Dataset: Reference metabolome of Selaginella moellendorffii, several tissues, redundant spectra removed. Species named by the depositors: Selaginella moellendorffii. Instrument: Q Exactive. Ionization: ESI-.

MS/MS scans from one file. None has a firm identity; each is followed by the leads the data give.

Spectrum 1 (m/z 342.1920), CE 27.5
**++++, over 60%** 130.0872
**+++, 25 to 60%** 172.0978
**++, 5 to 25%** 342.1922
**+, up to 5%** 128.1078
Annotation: Ion C17H28NO6-, likely [M-H]- of C17H29NO6; structure open. Likely class: Carboxylic acids and derivatives.
Annotated peaks: 128.1078 C7H14NO-; 130.0872 C6H12NO2-; 172.0978 C8H14NO3-; 342.1922 C17H28NO6- precursor

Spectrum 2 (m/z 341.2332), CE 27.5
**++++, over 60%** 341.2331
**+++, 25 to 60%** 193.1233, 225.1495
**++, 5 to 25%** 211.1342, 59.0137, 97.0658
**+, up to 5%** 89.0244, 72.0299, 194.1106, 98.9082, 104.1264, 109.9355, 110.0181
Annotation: Ion C19H33O5-, likely [M-H]- of C19H34O5; structure open.
Annotated peaks: 59.0137 C2H3O2-; 89.0244 C3H5O3-; 97.0658 C6H9O-; 193.1233 C12H17O2-; 211.1342 C12H19O3-; 225.1495 C13H21O3-; 341.2331 C19H33O5- precursor

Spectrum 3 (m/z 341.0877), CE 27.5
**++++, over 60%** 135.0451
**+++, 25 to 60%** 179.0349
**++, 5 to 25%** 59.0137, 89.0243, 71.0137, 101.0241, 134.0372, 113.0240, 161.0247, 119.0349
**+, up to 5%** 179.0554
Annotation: Likely Caffeic acid 3-glucoside, O=C(O)C=Cc1ccc(O)c(OC2OC(CO)C(O)C(O)C2O)c1 or a close isomer (C15H18O9, [M-H]-). Likely class: Organooxygen compounds.
Structure candidates for C15H18O9 [M-H]-, most likely first: Glucocaffeic acid, O=C(O)C=Cc1ccc(OC2OC(CO)C(O)C(O)C2O)c(O)c1, p=10%; Caffeic acid hexoside, O=C(C=Cc1ccc(O)c(O)c1)OC1OC(CO)C(O)C(O)C1O, p=10%; Caffeic acid 3-glucoside, O=C(O)C=Cc1ccc(O)c(OC2OC(CO)C(O)C(O)C2O)c1, p=6%; none of these, p=74%
Annotated peaks: 59.0137 C2H3O2-; 71.0137 C3H3O2-; 89.0243 C3H5O3-; 101.0241 C4H5O3-; 113.0240 C5H5O3-; 119.0349 C4H7O4-; 135.0451 C8H7O2-; 161.0247 C9H5O3-; 179.0349 C9H7O4-

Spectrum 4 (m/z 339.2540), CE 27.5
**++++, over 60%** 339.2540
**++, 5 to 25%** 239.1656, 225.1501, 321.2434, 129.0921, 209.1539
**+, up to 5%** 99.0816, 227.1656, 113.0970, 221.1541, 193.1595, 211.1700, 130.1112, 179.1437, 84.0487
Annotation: Ion C20H35O4-, likely [M-H]- of C20H36O4; structure open. Likely class: Fatty Acyls.
Annotated peaks: 99.0816 C6H11O-; 113.0970 C7H13O-; 129.0921 C7H13O2-; 179.1437 C12H19O-; 193.1595 C13H21O-; 211.1700 C13H23O2-; 225.1501 C13H21O3-; 227.1656 C13H23O3-; 239.1656 C14H23O3-; 321.2434 C20H33O3- (loss of H2O); 339.2540 C20H35O4- precursor

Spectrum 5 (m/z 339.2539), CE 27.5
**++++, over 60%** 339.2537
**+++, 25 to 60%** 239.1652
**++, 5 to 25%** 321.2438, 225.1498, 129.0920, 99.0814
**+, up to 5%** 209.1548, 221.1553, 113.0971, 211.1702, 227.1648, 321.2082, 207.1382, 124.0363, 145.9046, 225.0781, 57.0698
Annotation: Ion C20H35O4-, likely [M-H]- of C20H36O4; structure open. Likely class: Fatty Acyls.
Annotated peaks: 99.0814 C6H11O-; 113.0971 C7H13O-; 129.0920 C7H13O2-; 209.1548 C13H21O2-; 211.1702 C13H23O2-; 221.1553 C14H21O2-; 225.1498 C13H21O3-; 227.1648 C13H23O3-; 239.1652 C14H23O3-; 321.2438 C20H33O3- (loss of H2O); 339.2537 C20H35O4- precursor

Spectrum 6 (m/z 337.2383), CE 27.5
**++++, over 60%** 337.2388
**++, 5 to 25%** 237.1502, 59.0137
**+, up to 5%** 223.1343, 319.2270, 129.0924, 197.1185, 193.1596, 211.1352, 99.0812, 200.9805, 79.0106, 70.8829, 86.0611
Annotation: Tentatively the lipid FA 20:3;O2 (C20H34O4, [M-H]-).
Annotated peaks: 59.0137 C2H3O2-; 99.0812 C6H11O-; 129.0924 C7H13O2-; 193.1596 C13H21O-; 197.1185 C11H17O3-; 211.1352 C12H19O3-; 223.1343 C13H19O3-; 237.1502 C14H21O3-; 337.2388 C20H33O4- precursor

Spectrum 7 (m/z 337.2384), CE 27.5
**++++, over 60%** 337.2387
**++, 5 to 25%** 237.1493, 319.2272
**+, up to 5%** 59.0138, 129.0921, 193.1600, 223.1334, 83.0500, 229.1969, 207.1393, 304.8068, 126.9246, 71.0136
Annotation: Tentatively the lipid FA 20:3;O2 (C20H34O4, [M-H]-).
Annotated peaks: 59.0138 C2H3O2-; 71.0136 C3H3O2-; 83.0500 C5H7O-; 129.0921 C7H13O2-; 193.1600 C13H21O-; 207.1393 C13H19O2-; 229.1969 C17H25-; 237.1493 C14H21O3-; 337.2387 C20H33O4- precursor

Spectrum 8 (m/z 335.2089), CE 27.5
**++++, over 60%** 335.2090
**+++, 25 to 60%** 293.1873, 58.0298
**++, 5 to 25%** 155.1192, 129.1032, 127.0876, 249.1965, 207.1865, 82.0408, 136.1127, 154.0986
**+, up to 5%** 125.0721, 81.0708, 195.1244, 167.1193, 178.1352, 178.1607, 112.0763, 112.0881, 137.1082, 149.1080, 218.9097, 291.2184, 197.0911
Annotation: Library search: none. Ranked ion formulas (unconfirmed): C17H27N4O3- 0.49. By mass alone: 167.1193 C9H15N2O-, 155.1192 C8H15N2O-, 154.0986 C7H12N3O-, 129.1032 C6H13N2O-, 127.0876 C6H11N2O-, 125.0721 C6H9N2O-, 82.0408 C3H4N3-, 81.0708 C6H9-, 58.0298 C2H4NO-.

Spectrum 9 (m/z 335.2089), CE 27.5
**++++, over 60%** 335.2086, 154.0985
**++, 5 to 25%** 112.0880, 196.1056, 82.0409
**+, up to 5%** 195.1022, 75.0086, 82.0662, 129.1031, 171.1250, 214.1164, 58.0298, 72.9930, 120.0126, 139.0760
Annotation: Best ion formula, uncertain: C17H27N4O3-.
Annotated peaks: 82.0409 C3H4N3-; 112.0880 C5H10N3-; 154.0985 C7H12N3O-; 335.2086 C17H27N4O3- precursor

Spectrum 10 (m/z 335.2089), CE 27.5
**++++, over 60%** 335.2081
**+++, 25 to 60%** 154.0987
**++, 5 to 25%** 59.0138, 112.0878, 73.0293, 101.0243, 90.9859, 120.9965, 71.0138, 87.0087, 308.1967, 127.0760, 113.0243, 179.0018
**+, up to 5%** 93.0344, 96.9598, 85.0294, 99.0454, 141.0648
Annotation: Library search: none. Ranked ion formulas (unconfirmed): C17H27N4O3- 0.79. Under C17H27N4O3-: fragment formulas: 154.0987 C7H12N3O-, 127.0760 C7H11O2-, 113.0243 C5H5O3-, 112.0878 C5H10N3-, 101.0243 C4H5O3-, 99.0454 C5H7O2-, 93.0344 C6H5O-, 87.0087 C3H3O3-, 85.0294 C4H5O2-, 73.0293 C3H5O2-, 71.0138 C3H3O2-, 59.0138 C2H3O2-.

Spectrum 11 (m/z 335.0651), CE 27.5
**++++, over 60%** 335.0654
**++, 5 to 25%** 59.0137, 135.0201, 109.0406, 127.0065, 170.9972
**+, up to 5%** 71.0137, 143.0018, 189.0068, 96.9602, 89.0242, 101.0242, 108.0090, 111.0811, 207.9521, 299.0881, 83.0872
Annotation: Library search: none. Ranked ion formulas (unconfirmed): C11H16N2O8P- 0.69; C12H16ClN2O7- 0.30. If right, neutral C11H17N2O8P, [M-H]-. Under C11H16N2O8P-: fragment formulas: 189.0068 C5H6N2O4P-, 170.9972 C5H4N2O3P-, 111.0811 C7H11O-, 109.0406 C5H5N2O-, 101.0242 C4H5O3-, 89.0242 C3H5O3-, 83.0872 C6H11-, 71.0137 C3H3O2-, 59.0137 C2H3O2-. Precursor loses C6H10O4 to 189.0068.

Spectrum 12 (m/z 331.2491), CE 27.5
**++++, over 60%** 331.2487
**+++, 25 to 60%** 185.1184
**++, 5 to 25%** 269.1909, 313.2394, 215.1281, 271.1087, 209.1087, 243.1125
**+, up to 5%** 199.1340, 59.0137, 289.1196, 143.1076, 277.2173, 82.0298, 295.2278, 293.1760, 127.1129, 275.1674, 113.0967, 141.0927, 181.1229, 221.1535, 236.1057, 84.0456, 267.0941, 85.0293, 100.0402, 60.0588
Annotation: Ion C18H35O5-, likely [M-H]- of C18H36O5; structure open.

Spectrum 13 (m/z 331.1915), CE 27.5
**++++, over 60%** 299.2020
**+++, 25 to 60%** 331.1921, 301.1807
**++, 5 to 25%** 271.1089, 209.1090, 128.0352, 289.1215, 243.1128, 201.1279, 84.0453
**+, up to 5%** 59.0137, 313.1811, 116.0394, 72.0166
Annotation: The ion is C20H27O4-.

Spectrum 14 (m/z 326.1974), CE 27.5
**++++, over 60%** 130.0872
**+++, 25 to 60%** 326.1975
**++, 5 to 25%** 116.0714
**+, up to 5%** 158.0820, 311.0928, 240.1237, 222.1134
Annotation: Best ion formula, uncertain: C17H28NO5-. Likely class: Carboxylic acids and derivatives.
Annotated peaks: 116.0714 C5H10NO2-; 130.0872 C6H12NO2-; 326.1975 C17H28NO5- precursor

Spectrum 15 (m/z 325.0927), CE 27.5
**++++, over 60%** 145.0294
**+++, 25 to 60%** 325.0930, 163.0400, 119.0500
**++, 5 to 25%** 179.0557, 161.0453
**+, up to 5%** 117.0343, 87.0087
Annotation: [M-H]- of C15H18O8; a weak lead is O=C(C=Cc1ccc(O)cc1)OC1C(O)OC(CO)C(O)C1O or something close to it.
Structure candidates for C15H18O8 [M-H]-, most likely first: O=C(C=Cc1ccc(O)cc1)OC1C(O)OC(CO)C(O)C1O, p=21%; O=C(C=Cc1ccc(O)cc1)OC1C(CO)OC(O)C(O)C1O, p=3%; none of these, p=76%
Annotated peaks: 87.0087 C3H3O3-; 117.0343 C8H5O-; 119.0500 C8H7O-; 145.0294 C9H5O2-; 161.0453 C6H9O5-; 163.0400 C9H7O3-; 179.0557 C6H11O6-; 325.0930 C15H17O8- precursor

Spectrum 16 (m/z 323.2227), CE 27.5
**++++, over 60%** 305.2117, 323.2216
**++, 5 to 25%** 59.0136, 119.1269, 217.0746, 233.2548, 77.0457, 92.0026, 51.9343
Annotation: Ion C19H31O4-, likely [M-H]- of C19H32O4; structure open.

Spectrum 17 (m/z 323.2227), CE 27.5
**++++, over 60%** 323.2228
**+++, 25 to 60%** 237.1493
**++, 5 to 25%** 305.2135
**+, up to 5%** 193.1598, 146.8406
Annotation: Ion C19H31O4-, likely [M-H]- of C19H32O4; structure open.
Structure candidates for C19H32O4 [M-H]-, most likely first: CCC(C)C(O)C(C)C(=O)C(C)CC(C)CC(C)C1=CC(=O)O1, p=37%; CCCCC(O)C=CC1CCC(=O)C1CCCCCCC(=O)O, p=4%; none of these, p=59%
Annotated peaks: 193.1598 C13H21O-; 237.1493 C14H21O3- (loss of C5H10O); 305.2135 C19H29O3- (loss of H2O); 323.2228 C19H31O4- precursor

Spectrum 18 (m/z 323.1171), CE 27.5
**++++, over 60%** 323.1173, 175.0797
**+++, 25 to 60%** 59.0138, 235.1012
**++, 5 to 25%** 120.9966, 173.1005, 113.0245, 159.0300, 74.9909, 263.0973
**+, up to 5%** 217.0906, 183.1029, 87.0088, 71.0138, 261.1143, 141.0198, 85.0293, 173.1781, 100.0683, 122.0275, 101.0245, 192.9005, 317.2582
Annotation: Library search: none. Ranked ion formulas (unconfirmed): C13H23O7S- 0.90. Under C13H23O7S-: assigned ions: 263.0973 C11H19O5S-, 235.1012 C10H19O4S-, 217.0906 C10H17O3S-, 183.1029 C10H15O3-, 175.0797 C8H15O2S-, 173.1005 C9H17OS-, 159.0300 C6H7O5-, 120.9966 C3H5O3S-, 113.0245 C5H5O3-, 87.0088 C3H3O3-, 74.9909 C2H3OS-, 71.0138 C3H3O2-, 59.0138 C2H3O2-.

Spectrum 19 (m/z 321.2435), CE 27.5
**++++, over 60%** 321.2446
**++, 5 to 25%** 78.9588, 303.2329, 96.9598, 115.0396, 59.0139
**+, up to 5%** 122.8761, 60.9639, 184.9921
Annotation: The ion is C20H33O3-.
